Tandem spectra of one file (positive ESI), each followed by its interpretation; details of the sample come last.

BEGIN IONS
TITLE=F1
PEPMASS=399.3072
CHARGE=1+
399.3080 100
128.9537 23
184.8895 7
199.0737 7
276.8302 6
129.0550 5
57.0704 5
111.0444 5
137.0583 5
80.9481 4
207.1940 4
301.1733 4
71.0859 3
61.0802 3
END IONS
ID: Composition C21H44NaO5+; not identified further. This ion alone may not settle the call. Elutes at 380 s.

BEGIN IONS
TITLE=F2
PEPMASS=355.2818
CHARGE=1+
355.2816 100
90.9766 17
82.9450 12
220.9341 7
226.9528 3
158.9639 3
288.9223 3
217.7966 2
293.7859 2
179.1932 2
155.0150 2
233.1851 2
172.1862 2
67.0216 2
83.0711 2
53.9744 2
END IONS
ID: Composition C19H40NaO4+; not identified further. This ion alone may not settle the call. Elutes at 380 s.

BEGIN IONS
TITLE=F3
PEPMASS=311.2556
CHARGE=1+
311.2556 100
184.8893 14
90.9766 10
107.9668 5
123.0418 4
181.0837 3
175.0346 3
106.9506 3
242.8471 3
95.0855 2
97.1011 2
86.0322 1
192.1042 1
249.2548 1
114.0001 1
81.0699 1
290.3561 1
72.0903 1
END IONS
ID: Composition C17H36NaO3+; not identified further. This ion alone may not settle the call. Elutes at 382 s.

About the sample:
Source: Homo sapiens
Instrument: Q Exactive
Study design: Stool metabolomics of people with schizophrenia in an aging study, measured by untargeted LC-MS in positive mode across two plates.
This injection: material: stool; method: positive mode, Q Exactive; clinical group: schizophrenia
Data set: Schizophrenia and aging study
